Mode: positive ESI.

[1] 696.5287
353.3064;1, 310.2816;20, 309.2784;100 = C20H37O2+, 177.1125;2, 135.1170;1, 133.0861;11 = C6H13O3+, 121.1011;2, 109.1011;2, 107.0855;2, 101.0712;1, 99.0443;1, 97.1013;3, 95.0855;4, 93.0699;2, 89.0599;21 = C4H9O2+, 87.0443;3, 85.1015;1, 83.0857;4, 81.0701;4, 71.0859;2, 69.0703;4, 67.0547;2, 59.0609;1, 59.0497;1, 57.0706;2, 55.0548;2.
Assignment: [M+NH4]+ of C36H70O11; a weak lead is CCCCCCCCC=CCCCCCCCC(=O)OCCOCCOCCOCCOCCOCCOCCOCCOCCO or something close to it. Class: Fatty Acyls. (p = 0.65). It comes off at 5.3 min.
Ranked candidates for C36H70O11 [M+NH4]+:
CCCCCCCCC=CCCCCCCCC(=O)OCCOCCOCCOCCOCCOCCOCCOCCOCCO: 0.65
something else: 0.35

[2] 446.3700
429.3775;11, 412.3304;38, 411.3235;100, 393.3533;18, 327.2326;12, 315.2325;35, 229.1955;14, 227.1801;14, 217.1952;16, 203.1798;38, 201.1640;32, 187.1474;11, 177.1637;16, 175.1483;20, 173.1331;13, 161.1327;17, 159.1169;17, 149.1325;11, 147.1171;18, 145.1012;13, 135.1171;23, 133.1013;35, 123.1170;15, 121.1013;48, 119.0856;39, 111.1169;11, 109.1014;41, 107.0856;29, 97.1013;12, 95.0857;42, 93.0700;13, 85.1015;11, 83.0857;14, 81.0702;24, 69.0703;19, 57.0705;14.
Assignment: Fragments with one fitting formula: 173.1331 C13H17+, 161.1327 C12H17+, 159.1169 C12H15+, 149.1325 C11H17+, 147.1171 C11H15+, 145.1012 C11H13+, 135.1171 C10H15+, 133.1013 C10H13+, 123.1170 C9H15+, 119.0856 C9H11+, 111.1169 C8H15+, 109.1014 C8H13+, 107.0856 C8H11+, 97.1013 C7H13+, 95.0857 C7H11+, 93.0700 C7H9+, 85.1015 C6H13+, 83.0857 C6H11+, 81.0702 C6H9+, 69.0703 C5H9+, 57.0705 C4H9+. It comes off at 5.3 min.

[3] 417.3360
417.3364;5 = C27H45O3+ (precursor), 399.3209;9, 382.3178;10, 381.3147;31 = C27H41O+ (loss of 2 H2O), 342.2878;26, 341.2844;100 = C24H37O+ (loss of C3H8O2), 323.2733;6 = C24H35+ (loss of C3H10O3), 273.2216;10 = C19H29O+, 239.2367;5 = C16H31O+, 217.1953;4, 159.1167;5 = C12H15+, 147.1170;5 = C11H15+, 143.0704;31 = C7H11O3+, 135.1172;4 = C10H15+, 135.0805;7 = C9H11O+, 133.1013;5 = C10H13+, 126.0630;4, 125.0598;41 = C7H9O2+, 123.1171;6 = C9H15+, 121.1014;7, 119.0857;4 = C9H11+, 115.0755;4, 111.1174;4, 109.1014;12 = C8H13+, 107.0857;5 = C8H11+, 97.1011;5 = C7H13+, 97.0649;27 = C6H9O+, 95.0857;21 = C7H11+, 85.1014;9 = C6H13+, 83.0858;8 = C6H11+, 81.0701;11 = C6H9+, 71.0859;12 = C5H11+, 69.0703;20 = C5H9+, 67.0547;4, 59.0496;9 = C3H7O+, 57.0704;13 = C4H9+.
Assignment: C27H45O3+; most likely C27H44O3 as [M+H]+. No structure assigned. (p = 0.76). It comes off at 5.3 min.
Ranked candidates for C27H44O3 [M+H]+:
Calcitriol, C=C1C(=CC=C2CCCC3(C)C2CCC3C(C)CCCC(C)(C)O)CC(O)CC1O: 0.11
Paricalcitol, CC(C=CC(C)C(C)(C)O)C1CCC2C(=CC=C3CC(O)CC(O)C3)CCCC21C: 0.05
C=C1CCC(O)C(O)C1=CC=C1CCCC2(C)C1CCC2C(C)CCCC(C)(C)O: 0.04
Secalciferol, C=C1CCC(O)CC1=CC=C1CCCC2(C)C1CCC2C(C)CCC(O)C(C)(C)O: 0.03
something else: 0.77

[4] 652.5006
310.2818;21, 309.2784;100 = C20H37O2+, 177.1125;2, 135.1166;1, 133.0861;9, 121.1013;1, 117.0910;2, 109.1015;2, 107.0858;1, 99.0441;1, 97.1012;2, 95.0857;3, 93.0699;2, 89.0599;16, 87.0443;2, 83.0857;3, 81.0702;3, 71.0860;2, 69.0703;4, 67.0548;1, 59.0497;6 = C3H7O+, 57.0704;2, 57.0341;1, 55.0549;1.
Assignment: [M+NH4]+ of C34H66O10; a weak lead is CCCCCCCCC=CCCCCCCCC(=O)OCCOCCOCCOCCOCCOCCOCCOCCO or something close to it. Class: Fatty Acyls. (p = 0.59). It comes off at 5.3 min.
Ranked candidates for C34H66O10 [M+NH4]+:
CCCCCCCCC=CCCCCCCCC(=O)OCCOCCOCCOCCOCCOCCOCCOCCO: 0.59
something else: 0.41

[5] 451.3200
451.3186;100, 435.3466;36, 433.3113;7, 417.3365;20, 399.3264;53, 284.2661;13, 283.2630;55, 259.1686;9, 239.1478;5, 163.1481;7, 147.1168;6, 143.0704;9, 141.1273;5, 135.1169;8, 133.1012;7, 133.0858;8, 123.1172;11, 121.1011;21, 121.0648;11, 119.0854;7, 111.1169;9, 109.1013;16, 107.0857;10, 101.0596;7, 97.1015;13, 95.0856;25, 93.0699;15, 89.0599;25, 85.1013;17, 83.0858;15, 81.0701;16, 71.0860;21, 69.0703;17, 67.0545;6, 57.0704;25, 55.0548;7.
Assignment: Losses from the precursor: H2O to 433.3113. Fragments with one fitting formula: 163.1481 C12H19+, 147.1168 C11H15+, 135.1169 C10H15+, 133.1012 C10H13+, 123.1172 C9H15+, 119.0854 C9H11+, 111.1169 C8H15+, 109.1013 C8H13+, 107.0857 C8H11+, 97.1015 C7H13+, 95.0856 C7H11+, 93.0699 C7H9+, 89.0599 C4H9O2+, 85.1013 C6H13+, 83.0858 C6H11+, 81.0701 C6H9+, 71.0860 C5H11+, 69.0703 C5H9+, 67.0545 C5H7+, 57.0704 C4H9+, 55.0548 C4H7+. It comes off at 5.3 min.

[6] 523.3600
523.3594;100 = C28H52NaO7+ (precursor), 314.2759;2, 313.2733;9 = C19H37O3+, 267.1198;5 = C12H20NaO5+, 257.2476;1, 239.1257;1 = C11H20NaO4+, 239.0886;1, 212.0980;2, 211.0944;27 = C9H16NaO4+, 210.0828;1, 209.0784;1 = C9H14NaO4+, 155.1063;1, 137.1330;1, 133.1014;1, 133.0858;2, 125.0958;1 = C8H13O+, 123.1164;1 = C9H15+, 121.1012;1, 109.1014;2 = C8H13+, 107.0853;1, 99.0439;1, 97.1014;2 = C7H13+, 95.0856;3 = C7H11+, 93.0698;1 = C7H9+, 89.0599;3, 87.0439;1 = C4H7O2+, 85.1013;3 = C6H13+, 83.0857;2 = C6H11+, 81.0703;2 = C6H9+, 73.0286;1, 71.0859;5 = C5H11+, 69.0703;2 = C5H9+, 67.0546;1, 57.0704;5 = C4H9+, 57.0339;1, 55.0547;1.
Assignment: Tentative composition C28H52NaO7+. It comes off at 5.3 min.

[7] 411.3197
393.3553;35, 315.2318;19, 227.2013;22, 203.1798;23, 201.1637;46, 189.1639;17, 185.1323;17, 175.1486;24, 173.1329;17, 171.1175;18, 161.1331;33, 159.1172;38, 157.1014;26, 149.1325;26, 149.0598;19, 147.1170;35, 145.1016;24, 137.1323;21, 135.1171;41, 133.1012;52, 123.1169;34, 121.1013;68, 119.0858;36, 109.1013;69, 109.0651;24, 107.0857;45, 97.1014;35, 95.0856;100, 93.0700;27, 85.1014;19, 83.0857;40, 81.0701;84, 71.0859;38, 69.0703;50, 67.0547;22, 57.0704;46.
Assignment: Fragments with one fitting formula: 173.1329 C13H17+, 171.1175 C13H15+, 161.1331 C12H17+, 159.1172 C12H15+, 157.1014 C12H13+, 149.1325 C11H17+, 147.1170 C11H15+, 145.1016 C11H13+, 137.1323 C10H17+, 135.1171 C10H15+, 133.1012 C10H13+, 123.1169 C9H15+, 119.0858 C9H11+, 109.1013 C8H13+, 107.0857 C8H11+, 97.1014 C7H13+, 95.0856 C7H11+, 93.0700 C7H9+, 85.1014 C6H13+, 83.0857 C6H11+, 81.0701 C6H9+, 71.0859 C5H11+, 69.0703 C5H9+, 67.0547 C5H7+, 57.0704 C4H9+. Tentative formulas, best first: C23H43N2O4+, score 0.20. It comes off at 5.3 min.

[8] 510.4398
493.4114;9 = C27H57O7+ (loss of NH3), 469.3748;5, 447.3475;4, 407.3297;5, 299.2948;3, 283.1748;14 = C12H27O7+, 199.0688;4, 193.1228;3, 177.1124;15, 157.1225;3, 154.0866;3, 134.0895;3, 133.0860;43, 117.0911;7 = C6H13O2+, 115.0367;7, 109.1011;4, 107.0858;4, 99.0805;4, 99.0441;5 = C5H7O2+, 97.1014;5 = C7H13+, 95.0858;5 = C7H11+, 95.0493;4, 90.0634;3, 89.0599;100, 87.0442;3, 85.1014;19 = C6H13+, 83.0857;4 = C6H11+, 81.0702;6 = C6H9+, 73.0652;6 = C4H9O+, 73.0287;6 = C3H5O2+, 71.0859;28 = C5H11+, 69.0704;4 = C5H9+, 59.0610;8, 59.0497;10 = C3H7O+, 57.0704;25 = C4H9+, 57.0341;8 = C3H5O+.
Assignment: [M+NH4]+ of C27H56O7; a weak lead is CCCCCCCCCCCCCCCOCCOCCOCCOCCOCCOCCO or something close to it. Class: Organooxygen compounds. This scan alone may not settle the call. (p = 0.51). It comes off at 5.3 min.
Ranked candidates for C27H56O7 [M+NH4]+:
CCCCCCCCCCCCCCCOCCOCCOCCOCCOCCOCCO: 0.29
CCCCCCCCCCCCOCCOCCOCCOCCOCCOCCOC(C)C: 0.04
something else: 0.67

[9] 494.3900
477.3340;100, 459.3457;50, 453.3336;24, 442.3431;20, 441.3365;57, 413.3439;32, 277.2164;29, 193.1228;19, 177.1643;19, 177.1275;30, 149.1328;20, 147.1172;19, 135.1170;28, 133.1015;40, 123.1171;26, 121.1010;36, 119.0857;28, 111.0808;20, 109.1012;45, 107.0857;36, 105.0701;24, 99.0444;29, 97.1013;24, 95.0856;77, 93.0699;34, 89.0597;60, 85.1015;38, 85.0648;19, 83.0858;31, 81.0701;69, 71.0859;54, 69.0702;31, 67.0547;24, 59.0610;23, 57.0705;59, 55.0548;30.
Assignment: Fragments with one fitting formula: 149.1328 C11H17+, 147.1172 C11H15+, 135.1170 C10H15+, 133.1015 C10H13+, 123.1171 C9H15+, 119.0857 C9H11+, 109.1012 C8H13+, 107.0857 C8H11+, 105.0701 C8H9+, 97.1013 C7H13+, 95.0856 C7H11+, 93.0699 C7H9+, 89.0597 C4H9O2+, 85.1015 C6H13+, 83.0858 C6H11+, 81.0701 C6H9+, 71.0859 C5H11+, 69.0702 C5H9+, 67.0547 C5H7+, 59.0610 C2H7N2+, 57.0705 C4H9+, 55.0548 C4H7+. It comes off at 5.3 min.

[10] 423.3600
423.3644;15 = C30H47O+ (precursor), 406.3589;13, 405.3535;39 = C30H45+ (loss of H2O), 195.1228;40, 189.1640;11 = C14H21+, 187.1481;6 = C14H19+, 180.9897;18, 177.1635;6 = C13H21+, 177.1123;10, 175.1479;8 = C13H19+, 161.1326;10 = C12H17+, 151.0970;5, 149.1326;6 = C11H17+, 147.1171;8 = C11H15+, 137.1327;5 = C10H17+, 135.1169;9 = C10H15+, 133.1010;9 = C10H13+, 133.0860;42, 123.1169;11 = C9H15+, 121.1012;13, 119.0857;11 = C9H11+, 117.0912;6, 111.1168;6 = C8H15+, 109.1012;19 = C8H13+, 107.0855;10 = C8H11+, 107.0703;6, 97.1013;7 = C7H13+, 95.0856;22 = C7H11+, 89.0598;100, 85.1014;21 = C6H13+, 83.0858;10 = C6H11+, 81.0701;11 = C6H9+, 73.0652;8 = C4H9O+, 71.0859;31 = C5H11+, 69.0703;9 = C5H9+, 57.0704;33 = C4H9+.
Assignment: Tentative composition C30H47O+. Another ion of the same compound would help confirm this. (p = 0.63). It comes off at 5.3 min.

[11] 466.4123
450.3868;6, 449.3843;14 = C25H53O6+ (loss of NH3), 448.3494;3, 447.3455;4, 299.2938;3, 239.1490;27 = C10H23O6+, 195.1216;2, 177.1126;10, 151.0969;4, 149.0967;1, 135.1171;1, 134.0893;2, 133.0860;53, 123.1167;3, 121.1013;4, 117.0910;5 = C6H13O2+, 111.1173;3, 109.1012;5 = C8H13+, 107.0704;3, 103.0754;3, 99.1170;1, 97.1013;5 = C7H13+, 95.0857;6 = C7H11+, 93.0700;4, 90.0632;4, 89.0598;100, 85.1014;20 = C6H13+, 83.0856;5 = C6H11+, 81.0701;6 = C6H9+, 73.0652;7 = C4H9O+, 73.0287;5 = C3H5O2+, 71.0859;30 = C5H11+, 69.0703;5 = C5H9+, 59.0610;3, 59.0497;3, 57.0704;29 = C4H9+.
Assignment: [M+NH4]+ of C25H52O6; a weak lead is CCCCCCCCCCCCCCCOCCOCCOCCOCCOCCO or something close to it. Class: Organooxygen compounds. (p = 0.54). It comes off at 5.3 min.
Ranked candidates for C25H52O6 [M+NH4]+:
CCCCCCCCCCCCCCCOCCOCCOCCOCCOCCO: 0.54
something else: 0.46

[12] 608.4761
479.2642;8, 411.3644;12, 393.3527;6, 310.2809;15, 309.2786;100 = C20H37O2+, 262.2529;7 = C18H32N+, 257.1897;5 = C18H25O+, 183.1017;6 = C10H15O3+, 161.1329;4, 145.1015;5 = C11H13+, 135.1170;8 = C10H15+, 133.1017;7 = C10H13+, 133.0860;16, 123.0809;5 = C8H11O+, 121.1015;7, 119.0857;6 = C9H11+, 111.1169;6 = C8H15+, 109.1014;8 = C8H13+, 107.0856;7 = C8H11+, 105.0700;6 = C8H9+, 99.0442;6 = C5H7O2+, 97.1014;8 = C7H13+, 95.0857;15 = C7H11+, 95.0495;6 = C6H7O+, 93.0702;8 = C7H9+, 89.0599;22, 87.0443;6 = C4H7O2+, 85.1014;12 = C6H13+, 83.0858;12 = C6H11+, 81.0702;15 = C6H9+, 71.0859;18 = C5H11+, 69.0704;12 = C5H9+, 67.0548;6 = C5H7+, 60.0449;6, 59.0496;13 = C3H7O+, 57.0705;19 = C4H9+.
Assignment: C32H66NO9+; most likely C32H62O9 as [M+NH4]+. No structure assigned. This scan alone may not settle the call. (p = 0.72). It comes off at 5.4 min.
Ranked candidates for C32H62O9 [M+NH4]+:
CCCCCCCCC=CCCCCCCCC(=O)OCCOCCOCCOCCOCCOCCOCCO (in silico): 0.12
something else: 0.88

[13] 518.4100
484.3717;22, 483.3680;70 = C28H51O6+ (loss of H2O + NH3), 447.3443;3, 314.2770;12, 313.2733;49 = C19H37O3+, 246.1418;6, 245.1384;46 = C12H21O5+, 239.2372;3, 228.1313;11, 227.1280;100 = C12H19O4+, 190.1155;4, 189.1121;40 = C9H17O4+, 171.1018;12 = C9H15O3+, 153.0913;4 = C9H13O2+, 143.1068;5 = C8H15O2+, 135.0806;4 = C9H11O+, 126.0995;4, 125.0962;48 = C8H13O+, 123.1169;6 = C9H15+, 123.0808;3, 109.1012;10 = C8H13+, 107.0855;9 = C8H11+, 98.1047;3, 97.1013;34 = C7H13+, 95.0856;15 = C7H11+, 93.0700;3, 87.0440;3, 85.1013;10 = C6H13+, 83.0857;16 = C6H11+, 81.0701;12 = C6H9+, 79.0547;3, 71.0859;15 = C5H11+, 69.0703;7 = C5H9+, 67.0546;7 = C5H7+, 57.0704;18 = C4H9+, 55.0547;6 = C4H7+.
Assignment: Tentative composition C28H56NO7+. It comes off at 5.4 min.

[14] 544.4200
339.2891;16 = C21H39O3+, 267.2678;23 = C18H35O+, 245.1380;20 = C12H21O5+, 227.1280;24 = C12H19O4+, 225.1125;26 = C12H17O4+, 208.1050;13, 207.1018;100 = C12H15O3+, 189.1122;12 = C9H17O4+, 189.0910;11 = C12H13O2+, 179.1070;23 = C11H15O2+, 167.1068;11 = C10H15O2+, 165.0913;15 = C10H13O2+, 161.0959;20 = C11H13O+, 147.0806;11 = C10H11O+, 133.1013;11 = C10H13+, 125.0961;18 = C8H13O+, 123.1170;10 = C9H15+, 119.0859;14 = C9H11+, 111.0442;10 = C6H7O2+, 109.1013;18 = C8H13+, 109.0649;57 = C7H9O+, 107.0856;15 = C8H11+, 99.0441;56 = C5H7O2+, 97.1013;27 = C7H13+, 97.0648;18 = C6H9O+, 95.0854;29 = C7H11+, 95.0493;66 = C6H7O+, 87.0442;10 = C4H7O2+, 85.1013;11 = C6H13+, 83.0857;18 = C6H11+, 81.0702;52 = C6H9+, 71.0859;26 = C5H11+, 69.0702;14 = C5H9+, 67.0545;13 = C5H7+, 57.0704;22 = C4H9+, 55.0549;11 = C4H7+.
Assignment: C30H58NO7+; most likely C30H54O7 as [M+NH4]+. No structure assigned. (p = 0.81). It comes off at 5.4 min.

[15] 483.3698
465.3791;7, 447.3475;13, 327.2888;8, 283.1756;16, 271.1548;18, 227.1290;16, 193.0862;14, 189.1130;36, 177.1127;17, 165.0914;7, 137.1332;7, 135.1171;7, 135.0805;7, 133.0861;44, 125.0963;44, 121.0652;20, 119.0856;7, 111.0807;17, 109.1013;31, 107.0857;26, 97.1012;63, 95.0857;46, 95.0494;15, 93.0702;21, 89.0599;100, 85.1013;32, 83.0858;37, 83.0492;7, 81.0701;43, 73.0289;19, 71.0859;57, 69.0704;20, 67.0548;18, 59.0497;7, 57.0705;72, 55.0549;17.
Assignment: Losses from the precursor: 2 H2O to 447.3475. Tentative formulas, best first: C28H51O6+, score 0.52. The first would be C28H50O6 as [M+H]+. Under C28H51O6+: assigned ions: 447.3475 C28H47O4+, 327.2888 C20H39O3+, 271.1548 C14H23O5+, 227.1290 C12H19O4+, 193.0862 C11H13O3+, 189.1130 C9H17O4+, 165.0914 C10H13O2+, 137.1332 C10H17+, 135.1171 C10H15+, 135.0805 C9H11O+, 125.0963 C8H13O+, 121.0652 C8H9O+, 119.0856 C9H11+, 111.0807 C7H11O+, 109.1013 C8H13+, 107.0857 C8H11+, 97.1012 C7H13+, 95.0857 C7H11+, 95.0494 C6H7O+, 93.0702 C7H9+, 85.1013 C6H13+, 83.0858 C6H11+, 83.0492 C5H7O+, 81.0701 C6H9+, 73.0289 C3H5O2+, 71.0859 C5H11+, 69.0704 C5H9+, 67.0548 C5H7+, 59.0497 C3H7O+, 57.0705 C4H9+, 55.0549 C4H7+. It comes off at 5.4 min.

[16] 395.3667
395.3682;100 = C29H47+ (precursor), 255.2108;11 = C19H27+, 213.1628;13 = C16H21+, 199.1484;13 = C15H19+, 195.1226;22, 173.1319;18 = C13H17+, 161.1327;14 = C12H17+, 159.1172;68 = C12H15+, 157.1014;12 = C12H13+, 149.1325;12 = C11H17+, 147.1170;39 = C11H15+, 145.1014;67 = C11H13+, 137.1330;9 = C10H17+, 135.1170;18 = C10H15+, 133.1013;49 = C10H13+, 133.0862;17, 131.0856;20 = C10H11+, 123.1170;21 = C9H15+, 121.1015;14, 119.0857;14 = C9H11+, 111.1168;19 = C8H15+, 109.1013;30 = C8H13+, 107.0856;26 = C8H11+, 105.0700;24 = C8H9+, 97.1013;27 = C7H13+, 95.0856;53 = C7H11+, 93.0700;21 = C7H9+, 91.0543;9 = C7H7+, 89.0599;35, 85.1014;33 = C6H13+, 83.0857;26 = C6H11+, 81.0701;74 = C6H9+, 71.0859;48 = C5H11+, 69.0703;35 = C5H9+, 67.0548;14 = C5H7+, 57.0704;49 = C4H9+.
Assignment: C29H47+; most likely C29H50O2 as [M+H-2H2O]+. No structure assigned. Class: Steroids and steroid derivatives. (p = 0.86). It comes off at 5.4 min.

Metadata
Sample origin: Homo sapiens
MS platform: Q Exactive
Sample: time: day 2; extract: ethanol-water (9:1); material: feces; method: C18 reverse phase, positive ESI, Q Exactive
MassIVE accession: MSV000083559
